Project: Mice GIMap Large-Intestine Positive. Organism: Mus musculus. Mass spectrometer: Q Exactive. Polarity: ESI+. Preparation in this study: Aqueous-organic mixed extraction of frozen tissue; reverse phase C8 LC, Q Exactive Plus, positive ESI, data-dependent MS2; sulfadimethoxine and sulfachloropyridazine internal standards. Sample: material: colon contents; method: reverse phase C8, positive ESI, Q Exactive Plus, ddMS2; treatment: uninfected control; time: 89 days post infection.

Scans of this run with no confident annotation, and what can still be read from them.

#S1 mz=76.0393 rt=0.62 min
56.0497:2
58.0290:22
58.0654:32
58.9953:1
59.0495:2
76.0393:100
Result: Likely formula C2H5NO2 ([M+H]+, ion C2H6NO2+).

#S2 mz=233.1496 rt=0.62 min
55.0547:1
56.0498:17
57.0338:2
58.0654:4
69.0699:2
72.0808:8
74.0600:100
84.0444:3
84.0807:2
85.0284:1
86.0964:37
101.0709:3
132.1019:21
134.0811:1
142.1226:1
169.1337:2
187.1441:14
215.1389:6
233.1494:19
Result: Likely formula C10H20N2O4 ([M+H]+, ion C10H21N2O4+). Class: Carboxylic acids and derivatives.
Structure candidates for C10H20N2O4 [M+H]+, most likely first: Threonylleucine, CC(C)CC(NC(=O)C(N)C(C)O)C(=O)O: 0.30; Thr-Ile, CCC(C)C(NC(=O)C(N)C(C)O)C(=O)O: 0.10; other: 0.60
Assigned peaks: 56.0498 C3H6N+; 72.0808 C4H10N+; 74.0600 C3H8NO+; 86.0964 C5H12N+; 132.1019 C6H14NO2+; 187.1441 C9H19N2O2+ loss of CH2O2; 215.1389 C10H19N2O3+ loss of H2O; 233.1494 C10H21N2O4+ precursor

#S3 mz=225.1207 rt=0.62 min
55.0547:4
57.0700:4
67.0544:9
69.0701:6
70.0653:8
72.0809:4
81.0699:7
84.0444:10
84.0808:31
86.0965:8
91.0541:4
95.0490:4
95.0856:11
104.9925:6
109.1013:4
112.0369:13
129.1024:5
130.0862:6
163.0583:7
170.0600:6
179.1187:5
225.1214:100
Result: Likely formula C9H18N2O3 ([M+Na]+, ion C9H18N2NaO3+). This scan alone may not settle the call.
Assigned peaks: 55.0547 C4H7+; 57.0700 C4H9+; 67.0544 C5H7+; 69.0701 C5H9+; 70.0653 C4H8N+; 72.0809 C4H10N+; 81.0699 C6H9+; 84.0444 C4H6NO+; 84.0808 C5H10N+; 86.0965 C5H12N+; 91.0541 C7H7+; 95.0490 C6H7O+; 95.0856 C7H11+; 109.1013 C8H13+; 112.0369 C3H7NNaO2+; 129.1024 C6H13N2O+ loss of C3H5NaO2; 130.0862 C6H12NO2+ loss of C3H6NNaO; 225.1214 C9H18N2NaO3+ precursor

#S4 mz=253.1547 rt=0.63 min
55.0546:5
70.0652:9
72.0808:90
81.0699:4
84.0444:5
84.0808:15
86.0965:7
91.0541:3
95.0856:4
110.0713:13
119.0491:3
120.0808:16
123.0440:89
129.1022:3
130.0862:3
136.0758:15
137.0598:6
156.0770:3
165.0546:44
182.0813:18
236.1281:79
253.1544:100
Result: [M+H]+ of C13H20N2O3; best candidate, uncertain: N-(4-aminobutyl)-3-(3,4-dihydroxyphenyl)propanimidic acid, NCCCCNC(=O)CCc1ccc(O)c(O)c1.
Structure candidates for C13H20N2O3 [M+H]+, most likely first: N-(4-aminobutyl)-3-(3,4-dihydroxyphenyl)propanimidic acid, NCCCCNC(=O)CCc1ccc(O)c(O)c1: 0.54; other: 0.46
Assigned peaks: 55.0546 C4H7+; 70.0652 C4H8N+; 72.0808 C4H10N+; 81.0699 C6H9+; 84.0444 C4H6NO+; 84.0808 C5H10N+; 86.0965 C5H12N+; 95.0856 C7H11+; 120.0808 C8H10N+; 123.0440 C7H7O2+; 136.0758 C8H10NO+; 137.0598 C8H9O2+; 165.0546 C9H9O3+ loss of C4H12N2; 182.0813 C9H12NO3+ loss of C4H9N; 236.1281 C13H18NO3+ loss of NH3; 253.1544 C13H21N2O3+ precursor

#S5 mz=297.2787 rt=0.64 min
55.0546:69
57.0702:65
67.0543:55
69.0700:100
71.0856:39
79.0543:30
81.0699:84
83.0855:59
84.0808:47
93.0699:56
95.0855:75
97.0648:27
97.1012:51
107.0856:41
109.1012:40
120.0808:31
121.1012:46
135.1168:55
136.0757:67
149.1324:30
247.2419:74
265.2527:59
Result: Precursor loses CH4O to 265.2527. Small ions: 109.1012 C8H13+, 97.1012 C7H13+, 97.0648 C6H9O+, 95.0855 C7H11+, 93.0699 C7H9+, 84.0808 C5H10N+, 83.0855 C6H11+, 81.0699 C6H9+, 79.0543 C6H7+, 71.0856 C5H11+, 69.0700 C5H9+, 67.0543 C5H7+, 57.0702 C4H9+, 55.0546 C4H7+.

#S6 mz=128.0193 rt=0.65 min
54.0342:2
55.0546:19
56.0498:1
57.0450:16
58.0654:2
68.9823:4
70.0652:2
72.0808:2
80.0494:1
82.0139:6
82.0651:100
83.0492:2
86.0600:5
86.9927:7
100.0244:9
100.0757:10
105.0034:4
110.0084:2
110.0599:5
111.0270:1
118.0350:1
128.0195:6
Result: Reads as magnesium adduct ion (MgC3H6NO3+). This scan alone may not settle the call.

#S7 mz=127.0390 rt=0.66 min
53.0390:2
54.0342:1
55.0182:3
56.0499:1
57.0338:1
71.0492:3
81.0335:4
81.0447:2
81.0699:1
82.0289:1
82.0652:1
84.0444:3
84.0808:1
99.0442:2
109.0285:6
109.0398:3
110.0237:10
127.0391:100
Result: Composition C6H7O3+; not identified further.

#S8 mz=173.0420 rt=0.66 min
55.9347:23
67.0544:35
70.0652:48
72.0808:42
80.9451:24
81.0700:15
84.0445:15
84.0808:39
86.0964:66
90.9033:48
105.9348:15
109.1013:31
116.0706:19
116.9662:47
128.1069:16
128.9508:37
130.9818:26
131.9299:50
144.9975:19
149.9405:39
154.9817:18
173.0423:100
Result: Unassigned.
